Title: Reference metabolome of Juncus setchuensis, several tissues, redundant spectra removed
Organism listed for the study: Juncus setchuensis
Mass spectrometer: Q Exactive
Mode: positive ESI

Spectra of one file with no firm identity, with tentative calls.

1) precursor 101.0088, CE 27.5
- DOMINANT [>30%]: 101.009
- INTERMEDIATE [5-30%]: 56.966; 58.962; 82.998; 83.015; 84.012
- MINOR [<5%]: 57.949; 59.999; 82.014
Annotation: Mass differences fit H2O to 82.998, C3H6 to 58.962. No confident formula. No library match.

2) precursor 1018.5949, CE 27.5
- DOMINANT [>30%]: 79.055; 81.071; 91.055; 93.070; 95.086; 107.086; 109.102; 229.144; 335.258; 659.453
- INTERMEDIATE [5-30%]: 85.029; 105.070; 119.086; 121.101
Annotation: Ion formula probably C51H88NO19+. Confidence 0.63.
Annotated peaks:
- 79.055 C6H7+
- 81.071 C6H9+
- 85.029 C4H5O2+
- 91.055 C7H7+
- 93.070 C7H9+
- 95.086 C7H11+
- 105.070 C8H9+
- 107.086 C8H11+
- 109.102 C8H13+
- 119.086 C9H11+
- 121.101 C9H13+
- 229.144 C12H21O4+
- 335.258 C21H35O3+
- 659.453 C39H63O8+

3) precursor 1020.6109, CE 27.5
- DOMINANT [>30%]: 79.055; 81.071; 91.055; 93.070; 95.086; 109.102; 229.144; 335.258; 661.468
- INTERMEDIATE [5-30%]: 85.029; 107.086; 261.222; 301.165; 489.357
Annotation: By mass alone: 109.102 C8H13+, 107.086 C8H11+, 95.086 C7H11+, 93.070 C7H9+, 91.055 C7H7+, 85.029 C4H5O2+. Often a marker: 91.055 (benzyl or tropylium); isomers are possible. No confident formula. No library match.

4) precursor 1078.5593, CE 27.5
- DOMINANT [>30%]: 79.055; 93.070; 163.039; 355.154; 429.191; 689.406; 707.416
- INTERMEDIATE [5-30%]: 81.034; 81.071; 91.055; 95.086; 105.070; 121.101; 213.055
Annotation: By mass alone: 121.101 C9H13+, 105.070 C8H9+, 95.086 C7H11+, 93.070 C7H9+, 91.055 C7H7+. Often a marker: 91.055 (benzyl or tropylium); isomers are possible. No confident formula. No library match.

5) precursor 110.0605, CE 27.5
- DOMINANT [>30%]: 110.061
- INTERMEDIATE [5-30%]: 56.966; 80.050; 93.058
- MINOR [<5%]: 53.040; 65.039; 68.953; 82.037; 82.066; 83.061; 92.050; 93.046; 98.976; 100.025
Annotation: Likely formula C6H7NO ([M+H]+, ion C6H8NO+). Confidence 0.78.
Candidates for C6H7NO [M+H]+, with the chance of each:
- 3-pyridinemethanol, OCc1cccnc1 0.25
- 4H-azepin-4-ol, OC1C=CC=NC=C1 0.05
- other 0.70
Annotated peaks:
- 53.040 C4H5+ (loss of C2H3NO)
- 65.039 C5H5+ (loss of CH3NO)
- 80.050 C5H6N+ (loss of CH2O)
- 82.066 C5H8N+ (loss of CO)
- 92.050 C6H6N+ (loss of H2O)
- 93.058 C6H7N+•
- 110.061 precursor

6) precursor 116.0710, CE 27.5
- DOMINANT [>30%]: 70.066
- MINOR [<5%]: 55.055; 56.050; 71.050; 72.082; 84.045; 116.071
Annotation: Likely Proline, O=C(O)C1CCCN1 (C5H9NO2, [M+H]+). Class: Carboxylic acids and derivatives. Confidence 0.71.
Candidates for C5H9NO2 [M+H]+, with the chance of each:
- Proline, O=C(O)C1CCCN1 0.71
- other 0.29
Annotated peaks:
- 70.066 C4H8N+ pyrrolinium (proline/pyrrolidine immonium)
- 116.071 precursor

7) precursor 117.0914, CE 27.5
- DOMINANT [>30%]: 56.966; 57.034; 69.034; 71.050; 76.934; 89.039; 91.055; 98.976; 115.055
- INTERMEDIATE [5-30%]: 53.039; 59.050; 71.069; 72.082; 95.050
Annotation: Mass differences fit C2H6O to 71.050. No confident formula. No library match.

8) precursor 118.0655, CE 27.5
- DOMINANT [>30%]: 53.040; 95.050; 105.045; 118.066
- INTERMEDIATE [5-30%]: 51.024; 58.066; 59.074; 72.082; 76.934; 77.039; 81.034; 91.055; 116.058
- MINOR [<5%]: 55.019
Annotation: Ion formula probably C8H8N+.

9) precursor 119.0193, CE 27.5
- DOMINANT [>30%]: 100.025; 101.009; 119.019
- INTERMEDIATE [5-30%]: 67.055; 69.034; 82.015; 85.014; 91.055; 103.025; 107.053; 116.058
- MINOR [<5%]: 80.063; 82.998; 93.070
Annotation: Likely magnesium adduct ion: MgC2H7O4+. Confidence 0.61.

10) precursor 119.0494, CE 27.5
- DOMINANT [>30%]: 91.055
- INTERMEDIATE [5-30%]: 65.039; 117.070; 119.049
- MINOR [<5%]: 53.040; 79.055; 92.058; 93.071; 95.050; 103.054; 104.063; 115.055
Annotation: Composition C8H7O+; not identified further. Confidence 1.00.
Candidates, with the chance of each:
- Phenylacetic acid, O=C(O)Cc1ccccc1 as [M+H-H2O]+ 0.30
- 4-ethenylidenecyclohexa-2,5-dien-1-one, C=C=C1C=CC(=O)C=C1 as [M+H]+ 0.04
- other 0.66
Annotated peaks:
- 65.039 C5H5+ (loss of C3H2O)
- 91.055 C7H7+ (loss of CO)
- 119.049 precursor

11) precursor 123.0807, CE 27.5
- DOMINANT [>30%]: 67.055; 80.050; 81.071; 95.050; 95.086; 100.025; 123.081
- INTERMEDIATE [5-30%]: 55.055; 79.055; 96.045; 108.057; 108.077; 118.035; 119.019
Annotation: Likely formula C8H10O ([M+H]+, ion C8H11O+). Confidence 0.73.
Annotated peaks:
- 55.055 C4H7+ (loss of C4H4O)
- 67.055 C5H7+ (loss of C3H4O)
- 79.055 C6H7+ (loss of C2H4O)
- 81.071 C6H9+ (loss of C2H2O)
- 95.050 C6H7O+ (loss of C2H4)
- 95.086 C7H11+ (loss of CO)
- 108.057 C7H8O+•
- 123.081 precursor

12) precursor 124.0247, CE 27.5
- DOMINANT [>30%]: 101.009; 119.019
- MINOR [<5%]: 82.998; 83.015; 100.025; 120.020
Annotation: Likely magnesium adduct ion: MgC4H6NO2+. Confidence 0.91.

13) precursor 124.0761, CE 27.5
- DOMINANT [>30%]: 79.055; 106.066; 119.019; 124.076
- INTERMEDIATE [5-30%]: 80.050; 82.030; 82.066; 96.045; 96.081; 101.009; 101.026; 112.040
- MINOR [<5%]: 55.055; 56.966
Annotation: Composition C7H10NO+; not identified further. Confidence 0.94.
Annotated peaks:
- 79.055 C6H7+ (loss of CH3NO)
- 80.050 C5H6N+ (loss of C2H4O)
- 82.030 C4H4NO+ (loss of C3H6)
- 82.066 C5H8N+ (loss of C2H2O)
- 96.045 C5H6NO+ (loss of C2H4)
- 96.081 C6H10N+ (loss of CO)
- 106.066 C7H8N+ (loss of H2O)
- 124.076 precursor

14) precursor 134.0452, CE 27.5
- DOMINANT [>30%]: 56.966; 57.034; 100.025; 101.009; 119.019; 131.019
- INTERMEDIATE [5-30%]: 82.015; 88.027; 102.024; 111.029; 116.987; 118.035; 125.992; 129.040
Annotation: No confident formula. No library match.

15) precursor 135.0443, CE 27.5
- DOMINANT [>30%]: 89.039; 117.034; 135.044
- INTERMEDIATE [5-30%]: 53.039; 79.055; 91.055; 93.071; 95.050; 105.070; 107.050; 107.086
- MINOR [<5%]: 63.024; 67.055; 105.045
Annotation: Likely formula C8H6O2 ([M+H]+, ion C8H7O2+). Confidence 0.81.
Candidates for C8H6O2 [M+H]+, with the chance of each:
- Phthalide, O=C1OCc2ccccc21 0.05
- cycloocta-2,5,7-triene-1,4-dione, O=c1ccccc(=O)cc1 0.05
- 4H-1-benzofuran-2-one, O=C1C=C2CC=CC=C2O1 0.04
- Phthalaldehyde, O=Cc1ccccc1C=O 0.03
- other 0.83
Annotated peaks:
- 53.039 C4H5+ (loss of C4H2O2)
- 63.024 C5H3+ (loss of C3H4O2)
- 79.055 C6H7+ (loss of C2O2)
- 89.039 C7H5+ (loss of CH2O2)
- 91.055 C7H7+ (loss of CO2)
- 107.050 C7H7O+ (loss of CO)
- 117.034 C8H5O+ (loss of H2O)
- 135.044 precursor

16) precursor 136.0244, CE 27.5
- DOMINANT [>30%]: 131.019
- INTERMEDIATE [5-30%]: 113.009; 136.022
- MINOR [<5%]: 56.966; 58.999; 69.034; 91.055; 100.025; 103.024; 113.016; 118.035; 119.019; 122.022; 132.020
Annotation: Likely magnesium adduct ion: MgC5H6NO2+. Confidence 0.58.

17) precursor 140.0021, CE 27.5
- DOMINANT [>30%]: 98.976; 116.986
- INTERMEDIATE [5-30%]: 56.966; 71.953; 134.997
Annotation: Likely inorganic or metal-containing ion. Confidence 0.80.

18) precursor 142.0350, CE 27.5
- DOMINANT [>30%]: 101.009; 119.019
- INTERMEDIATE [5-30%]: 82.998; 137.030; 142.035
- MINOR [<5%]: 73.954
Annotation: Likely magnesium adduct ion: MgC4H8NO3+. Confidence 0.95.

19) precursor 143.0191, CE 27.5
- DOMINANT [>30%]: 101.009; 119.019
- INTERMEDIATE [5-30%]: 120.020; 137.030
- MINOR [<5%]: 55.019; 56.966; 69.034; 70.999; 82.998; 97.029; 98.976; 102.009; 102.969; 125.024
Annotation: Likely magnesium adduct ion: MgC4H7O4+. Confidence 0.52.

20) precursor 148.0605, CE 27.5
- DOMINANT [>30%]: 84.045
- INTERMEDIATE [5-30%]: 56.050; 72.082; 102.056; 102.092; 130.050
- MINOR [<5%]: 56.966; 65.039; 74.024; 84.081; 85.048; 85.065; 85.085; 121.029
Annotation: Likely glutamic acid, NC(CCC(=O)O)C(=O)O (C5H9NO4, [M+H]+). Class: Carboxylic acids and derivatives. Confidence 0.90.
Candidates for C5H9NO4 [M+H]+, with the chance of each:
- glutamic acid, NC(CCC(=O)O)C(=O)O 0.90
- other 0.10
Annotated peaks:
- 56.050 C3H6N+ (loss of C2H4O4)
- 84.045 C4H6NO+ (loss of CH2O2 + H2O)
- 102.056 C4H8NO2+ (loss of CH2O2)
- 130.050 C5H8NO3+ (loss of H2O)

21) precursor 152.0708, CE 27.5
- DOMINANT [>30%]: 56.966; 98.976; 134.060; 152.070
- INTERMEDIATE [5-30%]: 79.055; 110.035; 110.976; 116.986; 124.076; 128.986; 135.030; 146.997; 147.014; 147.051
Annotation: Composition C8H10NO2+; not identified further.

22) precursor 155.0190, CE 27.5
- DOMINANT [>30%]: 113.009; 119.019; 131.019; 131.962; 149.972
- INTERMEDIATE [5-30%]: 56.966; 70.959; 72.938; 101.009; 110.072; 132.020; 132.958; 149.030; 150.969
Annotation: Likely magnesium adduct ion: MgC5H7O4+. Confidence 0.57.

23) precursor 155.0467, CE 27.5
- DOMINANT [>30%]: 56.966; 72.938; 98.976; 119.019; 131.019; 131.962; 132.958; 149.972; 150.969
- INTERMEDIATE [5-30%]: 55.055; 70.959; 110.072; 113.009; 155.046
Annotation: No confident formula. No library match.

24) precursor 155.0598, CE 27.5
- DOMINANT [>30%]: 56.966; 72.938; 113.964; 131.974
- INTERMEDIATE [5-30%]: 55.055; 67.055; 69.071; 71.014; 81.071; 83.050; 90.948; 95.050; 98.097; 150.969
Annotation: By mass alone: 95.050 C6H7O+, 83.050 C5H7O+, 81.071 C6H9+. No confident formula. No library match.

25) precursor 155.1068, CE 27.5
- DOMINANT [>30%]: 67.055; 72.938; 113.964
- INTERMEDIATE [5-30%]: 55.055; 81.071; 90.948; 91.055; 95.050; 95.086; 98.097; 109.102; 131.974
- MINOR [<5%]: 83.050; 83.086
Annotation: Likely formula C9H14O2 ([M+H]+, ion C9H15O2+). Confidence 0.89.
Annotated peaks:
- 55.055 C4H7+ (loss of C5H8O2)
- 67.055 C5H7+ (loss of C4H8O2)
- 81.071 C6H9+ (loss of C3H6O2)
- 83.050 C5H7O+ (loss of C4H8O)
- 83.086 C6H11+ (loss of C3H4O2)
- 91.055 C7H7+ (loss of C2H8O2)
- 95.050 C6H7O+ (loss of C3H8O)
- 95.086 C7H11+ (loss of C2H4O2)
- 109.102 C8H13+ (loss of CH2O2)

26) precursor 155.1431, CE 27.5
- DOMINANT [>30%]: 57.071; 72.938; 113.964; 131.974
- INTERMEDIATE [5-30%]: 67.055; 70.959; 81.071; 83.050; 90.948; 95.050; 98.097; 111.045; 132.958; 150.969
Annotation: Likely formula C10H18O ([M+H]+, ion C10H19O+). Some main peaks are unassigned, so the spectrum may be mixed.

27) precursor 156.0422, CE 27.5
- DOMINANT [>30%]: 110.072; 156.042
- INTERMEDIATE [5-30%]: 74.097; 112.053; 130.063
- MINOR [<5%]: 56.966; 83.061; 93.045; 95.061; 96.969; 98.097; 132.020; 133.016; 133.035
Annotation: Mass differences fit CO2 to 112.053, C3H9N to 96.969. By mass alone: 93.045 C5H5N2+. No confident formula. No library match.

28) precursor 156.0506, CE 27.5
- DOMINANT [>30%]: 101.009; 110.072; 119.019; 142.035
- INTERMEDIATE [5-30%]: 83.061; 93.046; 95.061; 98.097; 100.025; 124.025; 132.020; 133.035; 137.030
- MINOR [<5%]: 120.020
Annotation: Likely magnesium adduct ion: MgC5H10NO3+. Confidence 0.67.

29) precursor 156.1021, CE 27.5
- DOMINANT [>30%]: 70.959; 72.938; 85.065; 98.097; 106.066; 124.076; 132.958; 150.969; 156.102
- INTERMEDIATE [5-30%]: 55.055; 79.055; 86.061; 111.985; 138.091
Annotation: Likely formula C8H13NO2 ([M+H]+, ion C8H14NO2+). Confidence 0.86.
Annotated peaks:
- 55.055 C4H7+ (loss of C4H7NO2)
- 79.055 C6H7+ (loss of C2H7NO2)
- 85.065 C5H9O+ (loss of C3H5NO)
- 86.061 C4H8NO+ (loss of C4H6O)
- 98.097 C6H12N+ (loss of C2H2O2)
- 106.066 C7H8N+ (loss of CH6O2)
- 124.076 C7H10NO+ (loss of CH4O)
- 138.091 C8H12NO+ (loss of H2O)
- 156.102 precursor
